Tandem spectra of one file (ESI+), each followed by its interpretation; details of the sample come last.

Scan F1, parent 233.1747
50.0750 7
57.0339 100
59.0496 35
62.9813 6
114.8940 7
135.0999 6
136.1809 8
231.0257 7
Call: C12H25O4+; most likely C12H24O4 as [M+H]+. No structure assigned. Estimated probability 0.89. It comes off at 0.0 min. CE 35.
Peaks: 57.0339 = C3H5O+; 59.0496 = C3H7O+

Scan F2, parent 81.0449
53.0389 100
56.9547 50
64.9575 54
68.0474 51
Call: C4H5N2+; most likely C4H4N2 as [M+H]+. No structure assigned. The spectrum may be mixed. It comes off at 0.0 min. CE 35.

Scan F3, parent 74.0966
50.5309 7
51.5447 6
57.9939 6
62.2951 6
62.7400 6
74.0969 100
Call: Ion formula probably C4H12N+. Possibly formed in the source. It comes off at 0.0 min. CE 35.

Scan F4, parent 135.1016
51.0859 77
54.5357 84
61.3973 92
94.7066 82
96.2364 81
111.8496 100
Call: The ion is C6H15O3+. This scan alone may not settle the call. Some main peaks are unassigned, so the spectrum may be mixed. It comes off at 0.0 min. CE 35.

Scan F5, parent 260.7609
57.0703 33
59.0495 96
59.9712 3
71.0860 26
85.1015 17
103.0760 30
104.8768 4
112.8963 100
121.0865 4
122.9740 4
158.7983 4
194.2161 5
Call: No annotation. The spectrum may be mixed. It comes off at 0.1 min. CE 35.

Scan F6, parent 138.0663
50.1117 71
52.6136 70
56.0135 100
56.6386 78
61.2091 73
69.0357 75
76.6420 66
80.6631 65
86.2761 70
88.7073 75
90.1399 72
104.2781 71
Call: The ion is C6H8N3O+. This scan alone may not settle the call. Some main peaks are unassigned, so the spectrum may be mixed. It comes off at 0.1 min. CE 35.

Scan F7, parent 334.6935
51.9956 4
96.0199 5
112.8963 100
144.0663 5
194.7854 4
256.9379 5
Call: Reads as inorganic or metal-containing ion. Estimated probability 0.65. It comes off at 0.1 min. CE 35.

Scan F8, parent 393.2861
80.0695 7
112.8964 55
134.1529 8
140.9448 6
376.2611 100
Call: Ion formula probably C21H37N4O3+. Estimated probability 0.61. It comes off at 0.1 min. CE 35.
Peaks: 376.2611 = C21H34N3O3+

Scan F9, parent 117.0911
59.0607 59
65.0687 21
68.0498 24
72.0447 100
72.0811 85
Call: C6H13O2+; most likely C6H12O2 as [M+H]+. No structure assigned. Some main peaks are unassigned, so the spectrum may be mixed. It comes off at 0.1 min. CE 35.

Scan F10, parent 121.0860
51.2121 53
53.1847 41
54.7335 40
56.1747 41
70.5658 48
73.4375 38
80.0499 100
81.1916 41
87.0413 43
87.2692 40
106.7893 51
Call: Ion formula probably C5H13O3+. This scan alone may not settle the call. Some main peaks are unassigned, so the spectrum may be mixed. It comes off at 0.1 min. CE 35.

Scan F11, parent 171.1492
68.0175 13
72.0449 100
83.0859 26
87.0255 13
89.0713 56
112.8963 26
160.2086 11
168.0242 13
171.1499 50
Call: Tentatively 3-Cyclohexyl-1,1-dimethylurea, CN(C)C(=O)NC1CCCCC1 (C9H18N2O, [M+H]+). Estimated probability 0.58. It comes off at 0.1 min. CE 35.
Ranked candidates for C9H18N2O [M+H]+: 3-Cyclohexyl-1,1-dimethylurea, CN(C)C(=O)NC1CCCCC1, p=0.58; N,N,4,4,6-pentamethyl-5,6-dihydro-1,3-oxazin-2-amine, CC1CC(C)(C)N=C(N(C)C)O1, p=0.05; none of these, p=0.37
Peaks: 72.0449 = C3H6NO+; 83.0859 = C6H11+; 89.0713 = C3H9N2O+; 171.1499 = C9H19N2O+ precursor

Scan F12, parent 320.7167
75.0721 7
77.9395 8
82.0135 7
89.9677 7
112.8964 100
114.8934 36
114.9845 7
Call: Reads as inorganic or metal-containing ion. Estimated probability 0.65. It comes off at 0.1 min. CE 35.

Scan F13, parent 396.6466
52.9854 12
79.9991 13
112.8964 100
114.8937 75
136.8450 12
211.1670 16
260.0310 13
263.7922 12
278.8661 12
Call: Reads as inorganic or metal-containing ion. This scan alone may not settle the call. Estimated probability 0.78. It comes off at 0.1 min. CE 35.

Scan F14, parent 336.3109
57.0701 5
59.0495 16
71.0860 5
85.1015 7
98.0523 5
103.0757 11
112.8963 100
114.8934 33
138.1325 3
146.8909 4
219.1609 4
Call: Ion formula probably C18H42NO4+. Some main peaks are unassigned, so the spectrum may be mixed. The spectrum may be mixed. It comes off at 0.1 min. CE 35.

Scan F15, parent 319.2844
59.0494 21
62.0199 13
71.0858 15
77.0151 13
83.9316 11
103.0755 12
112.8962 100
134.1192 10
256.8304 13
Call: No annotation. It comes off at 0.1 min. CE 35.

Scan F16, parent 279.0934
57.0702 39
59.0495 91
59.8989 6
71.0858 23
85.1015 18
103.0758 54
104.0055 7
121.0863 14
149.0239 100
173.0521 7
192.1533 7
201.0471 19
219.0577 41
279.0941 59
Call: Ion formula probably C18H16OP+. The spectrum may be mixed. It comes off at 0.1 min. CE 35.

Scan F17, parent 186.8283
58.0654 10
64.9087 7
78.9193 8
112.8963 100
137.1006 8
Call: Reads as inorganic or metal-containing ion. Estimated probability 0.65. It comes off at 0.1 min. CE 35.

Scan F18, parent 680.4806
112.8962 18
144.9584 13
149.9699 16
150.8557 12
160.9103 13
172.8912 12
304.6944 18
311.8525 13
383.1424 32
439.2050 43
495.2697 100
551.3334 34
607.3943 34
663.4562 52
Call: C42H67NO4P+; most likely C42H63O4P as [M+NH4]+. No structure assigned. Estimated probability 0.82. It comes off at 0.1 min. CE 35.
Ranked candidates for C42H63O4P [M+NH4]+: Tris(2,4-di-tert-butylphenyl)phosphate, CC(C)(C)c1ccc(OP(=O)(Oc2ccc(C(C)(C)C)cc2C(C)(C)C)Oc2ccc(C(C)(C)C)cc2C(C)(C)C)c(C(C)(C)C)c1, p=0.30; none of these, p=0.70
Peaks: 383.1424 = C22H24O4P+; 439.2050 = C26H32O4P+; 495.2697 = C30H40O4P+; 551.3334 = C34H48O4P+; 607.3943 = C38H56O4P+; 663.4562 = C42H64O4P+

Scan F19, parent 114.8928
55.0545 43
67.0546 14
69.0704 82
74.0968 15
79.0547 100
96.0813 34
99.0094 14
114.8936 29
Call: Not annotated. It comes off at 0.1 min. CE 35.

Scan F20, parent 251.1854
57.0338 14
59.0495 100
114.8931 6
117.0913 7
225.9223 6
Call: Tentatively Tetrapropylene glycol, CC(O)COC(C)COC(C)COC(C)CO (C12H26O5, [M+H]+). Estimated probability 0.52. It comes off at 0.1 min. CE 35.
Ranked candidates for C12H26O5 [M+H]+: Tetrapropylene glycol, CC(O)COC(C)COC(C)COC(C)CO, p=0.52; CC(O)COC(C)COCC(C)OCC(C)O, p=0.06; 1-[2-[2-(2-hydroxypropoxy)propoxy]propoxy]propan-2-ol, CC(O)COCC(C)OCC(C)OCC(C)O, p=0.05; CC(O)COCC(C)OC(C)COCC(C)O, p=0.05; 3-[3-[3-(3-hydroxypropoxy)propoxy]propoxy]propan-1-ol, OCCCOCCCOCCCOCCCO, p=0.05; none of these, p=0.27
Peaks: 57.0338 = C3H5O+; 59.0495 = C3H7O+; 117.0913 = C6H13O2+

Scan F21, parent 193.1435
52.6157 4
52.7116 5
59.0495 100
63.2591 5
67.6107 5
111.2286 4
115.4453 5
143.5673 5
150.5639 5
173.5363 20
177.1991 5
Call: The ion is C9H21O4+. This scan alone may not settle the call. Estimated probability 0.95. It comes off at 0.1 min. CE 35.
Peaks: 59.0495 = C3H7O+

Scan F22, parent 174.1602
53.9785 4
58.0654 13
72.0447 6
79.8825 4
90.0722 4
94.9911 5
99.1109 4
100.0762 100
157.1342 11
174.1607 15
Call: [M+H]+ of C8H19N3O; a weak lead is N-[3-(3-aminopropylamino)propyl]acetamide, CC(=O)NCCCNCCCN or something close to it. Estimated probability 0.52. It comes off at 0.1 min. CE 35.
Ranked candidates for C8H19N3O [M+H]+: N-[3-(3-aminopropylamino)propyl]acetamide, CC(=O)NCCCNCCCN, p=0.38; none of these, p=0.62
Peaks: 58.0654 = C3H8N+; 72.0447 = C3H6NO+; 100.0762 = C5H10NO+; 157.1342 = C8H17N2O+; 174.1607 = C8H20N3O+ precursor

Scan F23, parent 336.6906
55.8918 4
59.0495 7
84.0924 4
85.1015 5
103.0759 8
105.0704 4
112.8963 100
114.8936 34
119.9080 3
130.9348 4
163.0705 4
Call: Reads as inorganic or metal-containing ion. Estimated probability 0.80. It comes off at 0.1 min. CE 35.

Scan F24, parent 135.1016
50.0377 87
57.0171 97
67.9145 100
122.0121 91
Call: Ion formula probably C6H15O3+. Some main peaks are unassigned, so the spectrum may be mixed. It comes off at 0.1 min. CE 35.

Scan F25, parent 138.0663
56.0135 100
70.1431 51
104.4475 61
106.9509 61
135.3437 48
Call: The ion is C6H8N3O+. This scan alone may not settle the call. Some main peaks are unassigned, so the spectrum may be mixed. It comes off at 0.1 min. CE 35.

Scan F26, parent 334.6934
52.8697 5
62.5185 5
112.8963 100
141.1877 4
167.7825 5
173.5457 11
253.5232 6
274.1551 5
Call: Reads as inorganic or metal-containing ion. This scan alone may not settle the call. Estimated probability 0.78. It comes off at 0.2 min. CE 35.

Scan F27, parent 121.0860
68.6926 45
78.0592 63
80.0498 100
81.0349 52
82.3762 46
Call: Ion formula probably C5H13O3+. Some main peaks are unassigned, so the spectrum may be mixed. It comes off at 0.2 min. CE 35.

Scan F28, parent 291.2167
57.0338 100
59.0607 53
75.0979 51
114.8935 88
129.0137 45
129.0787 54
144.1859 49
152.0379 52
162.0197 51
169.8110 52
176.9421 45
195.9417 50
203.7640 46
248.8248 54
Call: Ion formula probably C15H31O5+. This scan alone may not settle the call. Some main peaks are unassigned, so the spectrum may be mixed. It comes off at 0.2 min. CE 35.

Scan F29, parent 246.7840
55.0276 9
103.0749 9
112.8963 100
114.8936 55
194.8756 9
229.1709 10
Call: Reads as inorganic or metal-containing ion. Estimated probability 0.65. It comes off at 0.2 min. CE 35.

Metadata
Organism: Vibrio cholerae
Instrument: Thermo Fusion Orbitrap
Strain: N16961 background
Method: hilic pos
Material: bacterial cells
Sample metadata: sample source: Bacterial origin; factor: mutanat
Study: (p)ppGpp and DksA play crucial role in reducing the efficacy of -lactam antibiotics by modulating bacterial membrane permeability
